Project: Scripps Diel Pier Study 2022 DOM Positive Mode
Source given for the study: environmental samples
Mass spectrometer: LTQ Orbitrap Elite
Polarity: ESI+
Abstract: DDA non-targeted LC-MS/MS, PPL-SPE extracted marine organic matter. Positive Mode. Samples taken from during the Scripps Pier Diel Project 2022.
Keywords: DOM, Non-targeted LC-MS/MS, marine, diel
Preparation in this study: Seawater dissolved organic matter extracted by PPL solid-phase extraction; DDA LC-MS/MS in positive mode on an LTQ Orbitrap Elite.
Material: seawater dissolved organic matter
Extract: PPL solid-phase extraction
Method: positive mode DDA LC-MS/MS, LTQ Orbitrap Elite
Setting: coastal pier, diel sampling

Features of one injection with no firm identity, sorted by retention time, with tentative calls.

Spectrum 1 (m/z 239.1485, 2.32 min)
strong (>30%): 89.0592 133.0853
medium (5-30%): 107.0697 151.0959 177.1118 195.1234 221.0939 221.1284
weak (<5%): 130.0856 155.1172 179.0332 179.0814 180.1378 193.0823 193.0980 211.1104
[M+H]+ of C10H22O6, probably pentaethylene glycol, OCCOCCOCCOCCOCCO. Likely class: Organooxygen compounds. Confidence 0.82.
Fragment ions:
- 89.0592 C4H9O2+ from *CCOCCO
- 107.0697 C4H11O3+ from *OCCOCCO
- 133.0853 C6H13O3+ from *CCOCCOCCO
- 151.0959 C6H15O4+ from *OCCOCCOCCO
- 177.1118 C8H17O4+ from *CCOCCOCCOCCO
Candidates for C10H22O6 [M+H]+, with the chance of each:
- pentaethylene glycol, OCCOCCOCCOCCOCCO (82%)
- something else (18%)

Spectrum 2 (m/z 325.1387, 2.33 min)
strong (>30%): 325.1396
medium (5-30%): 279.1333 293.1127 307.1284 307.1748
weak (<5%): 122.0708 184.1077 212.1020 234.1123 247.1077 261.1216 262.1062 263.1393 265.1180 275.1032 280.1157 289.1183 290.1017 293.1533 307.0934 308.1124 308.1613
C15H21N2O6+; most likely C15H20N2O6 as [M+H]+. No structure assigned. Confidence 0.77.
Fragment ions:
- 234.1123 C13H16NO3+ (loss of C2H5NO3)
- 247.1077 C13H15N2O3+ (loss of C2H6O3)
- 261.1216 C14H17N2O3+ (loss of CH2O2 + H2O)
- 262.1062 C14H16NO4+ (loss of CH5NO2)
- 265.1180 C13H17N2O4+ (loss of C2H4O2)
- 279.1333 C14H19N2O4+ (loss of CH2O2)
- 280.1157 C14H18NO5+ (loss of CH3NO)
- 289.1183 C15H17N2O4+ (loss of 2 H2O)
- 290.1017 C15H16NO5+ (loss of H2O + NH3)
- 293.1127 C14H17N2O5+ (loss of CH4O)
- 307.1284 C15H19N2O5+ (loss of H2O)
- 308.1124 C15H18NO6+ (loss of NH3)
- 325.1396 C15H21N2O6+ precursor

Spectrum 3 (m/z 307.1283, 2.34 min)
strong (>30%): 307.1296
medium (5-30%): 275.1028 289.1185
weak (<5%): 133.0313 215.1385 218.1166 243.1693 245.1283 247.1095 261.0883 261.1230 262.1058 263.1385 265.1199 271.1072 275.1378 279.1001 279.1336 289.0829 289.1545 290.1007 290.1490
Precursor loses CO to 279.1336, 2 H2O to 271.1072, CO2 to 263.1385, CH2O2 to 261.1230.

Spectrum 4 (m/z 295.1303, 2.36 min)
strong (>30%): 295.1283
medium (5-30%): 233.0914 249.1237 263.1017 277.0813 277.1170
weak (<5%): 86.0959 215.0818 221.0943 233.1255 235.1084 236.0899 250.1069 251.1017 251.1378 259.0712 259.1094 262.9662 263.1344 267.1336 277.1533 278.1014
Precursor loses CH2O2 to 249.1237, C2H4O2 to 235.1084. Small ions: 86.0959 C5H12N+.

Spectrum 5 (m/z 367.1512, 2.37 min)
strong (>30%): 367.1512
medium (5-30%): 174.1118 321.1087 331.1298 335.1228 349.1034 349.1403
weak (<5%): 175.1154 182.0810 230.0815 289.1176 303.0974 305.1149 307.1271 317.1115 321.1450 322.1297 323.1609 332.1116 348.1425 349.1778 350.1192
Precursor loses H2O to 349.1403, 2 H2O to 331.1298, CH2O2 to 321.1450, C2H6O to 321.1087. Small ions: 174.1118 C8H16NO3+.

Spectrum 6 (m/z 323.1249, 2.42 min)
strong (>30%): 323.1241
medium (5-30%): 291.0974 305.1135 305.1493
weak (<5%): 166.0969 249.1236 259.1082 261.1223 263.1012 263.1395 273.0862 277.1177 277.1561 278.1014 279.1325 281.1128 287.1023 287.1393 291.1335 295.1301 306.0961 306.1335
The ion is C15H19N2O6+.

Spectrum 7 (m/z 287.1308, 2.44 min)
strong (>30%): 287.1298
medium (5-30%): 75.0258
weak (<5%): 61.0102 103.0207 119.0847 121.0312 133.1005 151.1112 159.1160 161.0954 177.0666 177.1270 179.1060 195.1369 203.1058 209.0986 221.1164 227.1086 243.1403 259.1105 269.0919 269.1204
Candidate ion formulas, none certain: C14H23O4S+ (93% of fragment height). Assuming C14H23O4S+: fragments: 269.1204 C14H21O3S+, 243.1403 C13H23O2S+, 227.1086 C12H19O2S+, 221.1164 C13H17O3+, 209.0986 C12H17OS+, 203.1058 C13H15O2+, 195.1369 C12H19O2+, 179.1060 C11H15O2+, 177.1270 C12H17O+, 161.0954 C11H13O+, 159.1160 C12H15+, 151.1112 C10H15O+, 133.1005 C10H13+, 121.0312 C4H9O2S+, 119.0847 C9H11+, 103.0207 C4H7OS+, 75.0258 C3H7S+, 61.0102 C2H5S+. Precursor loses H2O to 269.1204, CO2 to 243.1403, C2H4O2 to 227.1086.

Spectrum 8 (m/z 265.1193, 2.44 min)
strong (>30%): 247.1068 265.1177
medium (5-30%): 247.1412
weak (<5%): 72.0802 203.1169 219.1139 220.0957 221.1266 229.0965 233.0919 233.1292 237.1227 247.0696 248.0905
C13H17N2O4+; most likely C13H16N2O4 as [M+H]+. No structure assigned. Confidence 0.74.
Fragment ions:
- 229.0965 C13H13N2O2+ (loss of 2 H2O)
- 237.1227 C12H17N2O3+ (loss of CO)
- 247.1068 C13H15N2O3+ (loss of H2O)
- 248.0905 C13H14NO4+ (loss of NH3)
- 265.1177 C13H17N2O4+ precursor

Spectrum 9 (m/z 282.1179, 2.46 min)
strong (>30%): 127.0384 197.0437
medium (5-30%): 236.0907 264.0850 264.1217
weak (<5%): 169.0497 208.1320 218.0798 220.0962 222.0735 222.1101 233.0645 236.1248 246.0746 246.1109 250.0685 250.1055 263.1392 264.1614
C10H20NO8+; most likely C10H16O8 as [M+NH4]+. No structure assigned. Confidence 0.89.
Fragment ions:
- 127.0384 C6H7O3+
- 197.0437 C9H9O5+ (loss of CH11NO3)

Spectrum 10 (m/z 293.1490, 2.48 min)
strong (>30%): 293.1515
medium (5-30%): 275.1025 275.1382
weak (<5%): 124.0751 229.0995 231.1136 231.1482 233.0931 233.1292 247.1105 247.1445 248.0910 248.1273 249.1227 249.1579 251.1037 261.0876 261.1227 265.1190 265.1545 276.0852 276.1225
Precursor loses NH3 to 276.1225, H2O to 275.1382, CO to 265.1545, CH4O to 261.1227. Small ions: 124.0751 C7H10NO+.

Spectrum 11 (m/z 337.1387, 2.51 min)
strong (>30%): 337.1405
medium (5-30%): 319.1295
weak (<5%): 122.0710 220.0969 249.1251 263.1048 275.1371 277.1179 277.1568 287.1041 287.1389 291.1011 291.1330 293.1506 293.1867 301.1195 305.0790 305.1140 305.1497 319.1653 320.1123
Candidate ion formulas, none certain: C17H17N6O2+ (72% of fragment height). Precursor loses CH2O2 to 291.1330, C2H4O2 to 277.1179. Small ions: 122.0710 C6H8N3+.

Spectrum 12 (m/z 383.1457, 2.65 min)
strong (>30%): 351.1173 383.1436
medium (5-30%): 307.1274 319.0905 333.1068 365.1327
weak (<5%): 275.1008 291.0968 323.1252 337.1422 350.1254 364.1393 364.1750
C17H23N2O8+; most likely C17H22N2O8 as [M+H]+. No structure assigned. Confidence 0.89.
Fragment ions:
- 307.1274 C15H19N2O5+ (loss of C2H4O3)
- 319.0905 C15H15N2O6+ (loss of C2H8O2)
- 333.1068 C16H17N2O6+ (loss of CH6O2)
- 351.1173 C16H19N2O7+ (loss of CH4O)
- 365.1327 C17H21N2O7+ (loss of H2O)
- 383.1436 C17H23N2O8+ precursor

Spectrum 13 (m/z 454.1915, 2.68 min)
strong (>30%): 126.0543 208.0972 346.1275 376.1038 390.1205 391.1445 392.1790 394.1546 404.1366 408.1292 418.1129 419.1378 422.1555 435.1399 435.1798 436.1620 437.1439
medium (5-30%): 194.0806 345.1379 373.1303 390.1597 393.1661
Small ions: 126.0543 C6H8NO2+.

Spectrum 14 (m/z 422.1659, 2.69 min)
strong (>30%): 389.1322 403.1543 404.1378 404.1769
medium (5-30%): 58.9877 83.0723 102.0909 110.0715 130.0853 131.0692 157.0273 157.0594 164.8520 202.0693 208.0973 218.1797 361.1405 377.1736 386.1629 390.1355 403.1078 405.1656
Small ions: 157.0594 C6H9N2O3+, 102.0909 C5H12NO+.

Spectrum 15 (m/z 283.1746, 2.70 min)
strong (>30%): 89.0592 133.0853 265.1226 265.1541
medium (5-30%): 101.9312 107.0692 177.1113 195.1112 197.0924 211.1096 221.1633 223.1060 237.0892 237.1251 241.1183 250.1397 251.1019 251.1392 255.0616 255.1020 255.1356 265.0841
Small ions: 133.0853 C6H13O3+, 107.0692 C4H11O3+, 89.0592 C4H9O2+. Possible markers: 133.0853 (polyethylene glycol unit), 89.0592 (polyethylene glycol unit).
